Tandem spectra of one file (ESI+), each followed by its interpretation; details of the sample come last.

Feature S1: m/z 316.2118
58.066[6] "C3H8N+"
60.045[6] "C2H6NO+"
70.065[48] "C4H8N+"
72.081[8] "C4H10N+"
84.081[6] "C5H10N+"
85.065[8] "C5H9O+"
86.097[25] "C5H12N+"
99.044[9] "C5H7O2+"
102.091[5] "C5H12NO+"
115.039[5] "C5H7O3+"
116.071[11] "C5H10NO2+"
116.107[9] "C6H14NO+"
123.117[12] "C9H15+"
157.097[25]
159.066[18] "C7H11O4+"
173.129[9]
176.092[20] "C7H14NO4+"
185.092[14]
215.140[4]
216.123[89] "C10H18NO4+"
229.155[23]
316.213[100] "C16H30NO5+ precursor"
Result: Likely formula C16H29NO5 ([M+H]+, ion C16H30NO5+). Retention 72 s.
Candidates for C16H29NO5 [M+H]+, with the chance of each: COC(=O)CCC(=O)OCCN1C(C)(C)CC(O)CC1(C)C, p=38%; C=C(CC(=O)OC)OOCCN1C(C)(C)CC(O)CC1(C)C, p=13%; CC1(C)CC(O)CC(C)(C)N1CCOC(=O)CCCC(=O)O (in silico), p=4%; something else, p=45%

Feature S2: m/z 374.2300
72.081[11] "C4H10N+"
86.097[100] "C5H12N+"
130.050[3]
137.059[9] "C8H9O2+"
147.077[2]
148.061[6] "C5H10NO4+"
199.181[40] "C11H23N2O+"
227.176[18] "C12H23N2O2+"
261.145[6] "C11H21N2O5+"
Result: [M+H]+ of C17H31N3O6; a weak lead is Ile-Ile-Glu, CCC(C)C(N)C(=O)NC(C(=O)NC(CCC(=O)O)C(=O)O)C(C)CC or something close to it. Retention 72 s.
Candidates for C17H31N3O6 [M+H]+, with the chance of each: Ile-Ile-Glu, CCC(C)C(N)C(=O)NC(C(=O)NC(CCC(=O)O)C(=O)O)C(C)CC, p=16%; Leu-Leu-Glu, CC(C)CC(N)C(=O)NC(CC(C)C)C(=O)NC(CCC(=O)O)C(=O)O, p=10%; Ile-Leu-Glu, CCC(C)C(N)C(=O)NC(CC(C)C)C(=O)NC(CCC(=O)O)C(=O)O, p=7%; Leu-Ile-Glu, CCC(C)C(NC(=O)C(N)CC(C)C)C(=O)NC(CCC(=O)O)C(=O)O, p=5%; something else, p=62%

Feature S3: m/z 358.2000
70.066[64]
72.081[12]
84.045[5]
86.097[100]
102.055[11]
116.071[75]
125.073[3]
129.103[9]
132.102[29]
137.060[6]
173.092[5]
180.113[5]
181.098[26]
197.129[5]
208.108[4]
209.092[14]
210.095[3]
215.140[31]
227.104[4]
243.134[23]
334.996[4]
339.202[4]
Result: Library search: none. No confident formula. By mass alone: 132.102 C6H14NO2+, 129.103 C6H13N2O+, 116.071 C5H10NO2+, 102.055 C4H8NO2+, 86.097 C5H12N+, 84.045 C4H6NO+, 72.081 C4H10N+, 70.066 C4H8N+. Retention 73 s.

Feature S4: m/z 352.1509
70.066[2]
72.081[10] "C4H10N+"
84.044[2]
86.097[5] "C5H12N+"
90.055[5] "C3H8NO2+"
120.081[100] "C8H10N+"
121.084[5]
136.076[5] "C8H10NO+"
141.066[5] "C6H9N2O2+"
143.118[8] "C7H15N2O+"
159.077[5] "C6H11N2O3+"
166.087[6] "C9H12NO2+"
187.072[4] "C7H11N2O4+"
191.118[4]
205.082[11] "C7H13N2O5+"
217.098[14] "C12H13N2O2+"
235.108[18] "C12H15N2O3+"
263.103[10] "C13H15N2O4+ (loss of C3H7NO2)"
Result: Likely Phe-Asp-Ala, CC(NC(=O)C(CC(=O)O)NC(=O)C(N)Cc1ccccc1)C(=O)O or a close isomer (C16H21N3O6, [M+H]+). Retention 74 s.
Candidates for C16H21N3O6 [M+H]+, with the chance of each: Phe-Asp-Ala, CC(NC(=O)C(CC(=O)O)NC(=O)C(N)Cc1ccccc1)C(=O)O, p=73%; something else, p=27%

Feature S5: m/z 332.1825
55.055[3]
70.065[9] "C4H8N+"
72.081[100] "C4H10N+"
86.097[45] "C5H12N+"
102.055[16] "C4H8NO2+"
118.086[14] "C5H12NO2+"
120.081[3]
132.102[3]
137.060[4] "C8H9O2+"
155.082[7] "C7H11N2O2+"
157.134[4]
169.097[18] "C8H13N2O2+"
173.092[24] "C7H13N2O3+"
187.108[40] "C8H15N2O3+"
198.075[4]
199.181[10] "C11H23N2O+"
201.087[10] "C8H13N2O4+"
215.103[34] "C9H15N2O4+"
233.114[31] "C9H17N2O5+ (loss of C5H9NO)"
235.027[4]
251.091[3]
253.038[4]
Result: [M+H]+ of C14H25N3O6; a weak lead is Val-Asp-Val, CC(C)C(N)C(=O)NC(CC(=O)O)C(=O)NC(C(=O)O)C(C)C or something close to it. Retention 75 s.
Candidates for C14H25N3O6 [M+H]+, with the chance of each: Val-Asp-Val, CC(C)C(N)C(=O)NC(CC(=O)O)C(=O)NC(C(=O)O)C(C)C, p=59%; something else, p=41%

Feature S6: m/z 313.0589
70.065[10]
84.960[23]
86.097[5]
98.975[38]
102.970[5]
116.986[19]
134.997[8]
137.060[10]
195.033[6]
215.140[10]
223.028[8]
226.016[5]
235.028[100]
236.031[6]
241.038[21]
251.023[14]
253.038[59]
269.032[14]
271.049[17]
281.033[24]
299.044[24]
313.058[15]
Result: Reads as calcium adduct ion (CaC12H17O7+). Retention 77 s.

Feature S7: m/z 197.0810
91.054[5] "C7H7+"
119.049[24] "C8H7O+ (loss of C2H6O3)"
137.060[100] "C8H9O2+ (loss of C2H4O2)"
138.063[5]
147.044[44] "C9H7O2+ (loss of CH6O2)"
148.048[2]
151.076[4] "C9H11O2+ (loss of CH2O2)"
179.070[6] "C10H11O3+ (loss of H2O)"
183.041[6]
Result: [M+H]+ of C10H12O4; a weak lead is 4Hydroxy3MEthoxyPhenylPropionic acid, COc1cc(CCC(=O)O)ccc1O or something close to it. Retention 78 s.
Candidates for C10H12O4 [M+H]+, with the chance of each: 4Hydroxy3MEthoxyPhenylPropionic acid, COc1cc(CCC(=O)O)ccc1O, p=16%; COc1cc(CC(=O)CO)ccc1O, p=9%; 1-(4-hydroxy-3-methoxyphenyl)-2-methoxyethanone, COCC(=O)c1ccc(O)c(OC)c1, p=8%; something else, p=67%

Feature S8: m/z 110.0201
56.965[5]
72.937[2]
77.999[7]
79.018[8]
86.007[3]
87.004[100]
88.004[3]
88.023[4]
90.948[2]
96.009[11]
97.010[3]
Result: Reads as magnesium adduct ion (MgC2H4N3O+). A better scan would help confirm this. Retention 79 s.

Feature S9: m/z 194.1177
56.965[1]
58.066[15] "C3H8N+"
89.060[5]
93.070[1]
107.049[4] "C7H7O+ (loss of C4H9NO)"
119.086[1]
121.065[1]
133.086[1]
135.044[48] "C8H7O2+ (loss of C3H9N)"
135.081[1]
136.048[2]
141.971[1]
149.060[2] "C9H9O2+ (loss of C2H7N)"
152.071[1]
167.071[2]
170.973[2]
176.070[2]
176.107[1]
177.055[2]
194.118[100] "C11H16NO2+ precursor"
Result: Likely formula C11H16NO2 ([M]+, ion C11H16NO2+). Retention 82 s.
Candidates for C11H16NO2 [M]+, with the chance of each: (4-carboxyphenyl)methyl-trimethylazanium, C[N+](C)(C)Cc1ccc(C(=O)O)cc1, p=57%; (3-carboxyphenyl)methyl-trimethylazanium, C[N+](C)(C)Cc1cccc(C(=O)O)c1, p=6%; something else, p=37%

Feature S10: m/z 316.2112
57.070[3]
58.066[4] "C3H8N+"
70.065[6] "C4H8N+"
81.070[3]
84.081[6] "C5H10N+"
85.065[7] "C5H9O+"
86.097[30] "C5H12N+"
99.044[4] "C5H7O2+"
102.091[6] "C5H12NO+"
115.039[6] "C5H7O3+"
116.071[3]
116.107[4] "C6H14NO+"
123.117[6] "C9H15+"
144.066[3]
159.065[22] "C7H11O4+"
176.092[27] "C7H14NO4+"
199.181[11]
216.123[91] "C10H18NO4+"
217.126[5]
227.176[3]
229.155[3]
316.212[100] "C16H30NO5+ precursor"
Result: Tentatively COC(=O)CCC(=O)OCCN1C(C)(C)CC(O)CC1(C)C (C16H29NO5, [M+H]+). Retention 83 s.
Candidates for C16H29NO5 [M+H]+, with the chance of each: COC(=O)CCC(=O)OCCN1C(C)(C)CC(O)CC1(C)C, p=62%; C=C(CC(=O)OC)OOCCN1C(C)(C)CC(O)CC1(C)C, p=6%; COC(=O)CCC(=O)OCCN1C(C)(C)CCC(O)C1(C)C, p=3%; something else, p=29%

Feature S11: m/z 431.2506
70.066[24] "C4H8N+"
72.081[26] "C4H10N+"
84.045[3]
84.081[3]
86.097[100] "C5H12N+"
116.071[4] "C5H10NO2+"
129.103[3]
143.118[17] "C7H15N2O+"
148.061[14] "C5H10NO4+"
157.134[6] "C8H17N2O+"
171.113[9] "C8H15N2O2+"
185.129[5] "C9H17N2O2+"
185.165[3]
187.072[9] "C7H11N2O4+"
199.181[14] "C11H23N2O+"
201.088[3]
201.124[5] "C9H17N2O3+"
217.118[10] "C9H17N2O4+"
227.176[7] "C12H23N2O2+"
229.155[9] "C11H21N2O3+"
247.130[9] "C10H19N2O5+"
261.145[21] "C11H21N2O5+"
Result: Likely formula C19H34N4O7 ([M+H]+, ion C19H35N4O7+). Retention 86 s.

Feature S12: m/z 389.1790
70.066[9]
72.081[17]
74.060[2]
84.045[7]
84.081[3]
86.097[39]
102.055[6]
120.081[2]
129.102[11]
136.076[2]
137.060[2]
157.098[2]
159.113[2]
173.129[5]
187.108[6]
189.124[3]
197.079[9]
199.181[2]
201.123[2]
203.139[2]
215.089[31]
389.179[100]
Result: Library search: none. No confident formula. By mass alone: 129.102 C6H13N2O+, 102.055 C4H8NO2+, 86.097 C5H12N+, 84.081 C5H10N+, 84.045 C4H6NO+, 74.060 C3H8NO+, 72.081 C4H10N+, 70.066 C4H8N+. Retention 86 s.

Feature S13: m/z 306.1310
69.070[2] "C5H9+"
70.066[5] "C4H8N+"
71.049[13] "C4H7O+"
72.081[4] "C4H10N+"
86.097[13] "C5H12N+"
89.024[4] "C3H5O3+"
93.070[14] "C7H9+"
95.049[7] "C6H7O+"
97.065[13] "C6H9O+"
99.044[4] "C5H7O2+"
113.060[24] "C6H9O2+"
115.076[4] "C6H11O2+"
120.081[6] "C8H10N+"
121.065[4] "C8H9O+"
131.070[11] "C6H11O3+"
139.076[11] "C8H11O2+"
157.086[5] "C8H13O3+"
200.107[6] "C13H14NO+"
207.139[6] "C13H19O2+ (loss of CH2NNaO3)"
270.148[4]
288.159[10]
306.131[100] "C14H21NNaO5+ precursor"
Result: Best ion formula, uncertain: C14H21NNaO5+. This ion alone may not settle the call. Retention 86 s.

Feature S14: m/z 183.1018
69.034[30] "C4H5O+"
71.049[9] "C4H7O+"
72.937[13]
81.070[10] "C6H9+"
83.049[10] "C5H7O+"
90.948[8]
93.070[17] "C7H9+ (loss of C3H6O3)"
95.086[19] "C7H11+ (loss of C3H4O3)"
97.065[20] "C6H9O+ (loss of C4H6O2)"
99.044[47] "C5H7O2+ (loss of C5H8O)"
113.964[100]
119.086[11] "C9H11+ (loss of CH2O2 + H2O)"
123.081[31] "C8H11O+ (loss of C2H4O2)"
125.060[44] "C7H9O2+ (loss of C3H6O)"
131.974[44]
137.096[30] "C9H13O+ (loss of CH2O2)"
141.959[20]
147.080[12] "C10H11O+ (loss of 2 H2O)"
155.107[13] "C9H15O2+ (loss of CO)"
159.969[20]
165.091[38] "C10H13O2+ (loss of H2O)"
183.102[25] "C10H15O3+ precursor"
Result: Likely formula C10H14O3 ([M+H]+, ion C10H15O3+). Retention 87 s.

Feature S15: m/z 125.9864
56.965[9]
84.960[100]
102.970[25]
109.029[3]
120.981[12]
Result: Reads as calcium adduct ion (CaC3H4NO2+). Retention 89 s.

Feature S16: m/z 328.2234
70.065[27] "C4H8N+"
72.081[41] "C4H10N+"
73.029[4] "C3H5O2+"
84.045[3]
86.097[85] "C5H12N+"
89.060[8]
95.050[5] "C6H7O+"
103.039[15] "C4H7O3+"
107.050[5] "C7H7O+"
110.072[5] "C5H8N3+"
116.071[100] "C5H10NO2+"
120.081[20] "C8H10N+"
133.087[4]
137.060[7] "C8H9O2+"
147.045[5] "C9H7O2+"
162.022[8]
179.070[7] "C10H11O3+"
185.165[77] "C10H21N2O+"
213.160[24] "C11H21N2O2+"
219.102[2]
247.097[4]
293.104[3]
Result: [M+H]+ of C16H29N3O4; a weak lead is Leu-Val-Pro, CC(C)CC(N)C(=O)NC(C(=O)N1CCCC1C(=O)O)C(C)C or something close to it. Retention 94 s.
Candidates for C16H29N3O4 [M+H]+, with the chance of each: Ile-Val-Pro, CCC(C)C(N)C(=O)NC(C(=O)N1CCCC1C(=O)O)C(C)C, p=10%; Val-Ile-Pro, CCC(C)C(NC(=O)C(N)C(C)C)C(=O)N1CCCC1C(=O)O, p=8%; Leu-Val-Pro, CC(C)CC(N)C(=O)NC(C(=O)N1CCCC1C(=O)O)C(C)C, p=6%; Val-Leu-Pro, CC(C)CC(NC(=O)C(N)C(C)C)C(=O)N1CCCC1C(=O)O, p=4%; something else, p=72%

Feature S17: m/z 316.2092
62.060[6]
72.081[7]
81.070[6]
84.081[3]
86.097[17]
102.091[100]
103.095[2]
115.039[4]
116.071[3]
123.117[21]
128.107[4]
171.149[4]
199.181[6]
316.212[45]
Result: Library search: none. No confident formula. By mass alone: 123.117 C9H15+, 102.091 C5H12NO+, 86.097 C5H12N+, 81.070 C6H9+, 72.081 C4H10N+, 62.060 C2H8NO+. Retention 94 s.

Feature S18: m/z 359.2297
55.018[12] "C3H3O+"
70.066[21] "C4H8N+"
72.081[56] "C4H10N+"
83.061[12] "C4H7N2+"
84.045[15] "C4H6NO+"
84.081[8] "C5H10N+"
86.097[100] "C5H12N+"
101.071[8] "C4H9N2O+"
111.081[11] "C7H11O+"
116.071[16] "C5H10NO2+"
129.102[16] "C6H13N2O+"
132.102[75] "C6H14NO2+"
138.092[8] "C8H12NO+"
155.118[8] "C8H15N2O+"
182.129[57] "C9H16N3O+"
183.113[71] "C9H15N2O2+"
185.165[9] "C10H21N2O+"
200.140[28] "C9H18N3O2+"
201.124[11] "C9H17N2O3+"
210.124[24] "C10H16N3O2+"
228.135[11] "C10H18N3O3+"
341.219[26] "C16H29N4O4+ (loss of H2O)"
Result: [M+H]+ of C16H30N4O5; a weak lead is Gln-Val-Leu, CC(C)CC(NC(=O)C(NC(=O)C(N)CCC(N)=O)C(C)C)C(=O)O or something close to it. Retention 96 s.
Candidates for C16H30N4O5 [M+H]+, with the chance of each: Gln-Val-Leu, CC(C)CC(NC(=O)C(NC(=O)C(N)CCC(N)=O)C(C)C)C(=O)O, p=33%; Gln-Val-Ile, CCC(C)C(NC(=O)C(NC(=O)C(N)CCC(N)=O)C(C)C)C(=O)O, p=12%; something else, p=55%

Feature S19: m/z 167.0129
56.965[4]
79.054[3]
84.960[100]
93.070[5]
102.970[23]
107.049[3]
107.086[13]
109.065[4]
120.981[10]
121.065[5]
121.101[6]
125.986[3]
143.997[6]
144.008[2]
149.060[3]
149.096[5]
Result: Reads as inorganic or metal-containing ion. Retention 99 s.

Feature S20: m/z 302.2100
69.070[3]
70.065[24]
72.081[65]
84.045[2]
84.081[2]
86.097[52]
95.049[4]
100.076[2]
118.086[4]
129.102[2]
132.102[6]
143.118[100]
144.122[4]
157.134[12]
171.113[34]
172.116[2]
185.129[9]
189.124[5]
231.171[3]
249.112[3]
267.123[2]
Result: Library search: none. No confident formula. By mass alone: 132.102 C6H14NO2+, 86.097 C5H12N+, 72.081 C4H10N+, 70.065 C4H8N+. Retention 100 s.

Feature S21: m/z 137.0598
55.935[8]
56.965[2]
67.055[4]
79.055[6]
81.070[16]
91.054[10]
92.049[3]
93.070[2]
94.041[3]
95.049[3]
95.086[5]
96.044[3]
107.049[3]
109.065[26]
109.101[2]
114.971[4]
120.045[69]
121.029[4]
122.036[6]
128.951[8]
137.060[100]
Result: Ion formula C8H9O2+; adduct and structure open. Retention 100 s.

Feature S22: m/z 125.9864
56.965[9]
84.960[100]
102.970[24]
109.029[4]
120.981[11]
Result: Reads as calcium adduct ion (CaC3H4NO2+). Retention 100 s.

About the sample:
Source given for the study: environmental samples
MS platform: Q Exactive
Preparation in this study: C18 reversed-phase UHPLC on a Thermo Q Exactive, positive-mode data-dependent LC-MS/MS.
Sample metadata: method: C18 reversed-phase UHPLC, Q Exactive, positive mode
Study: EMP 500 Metabolomics
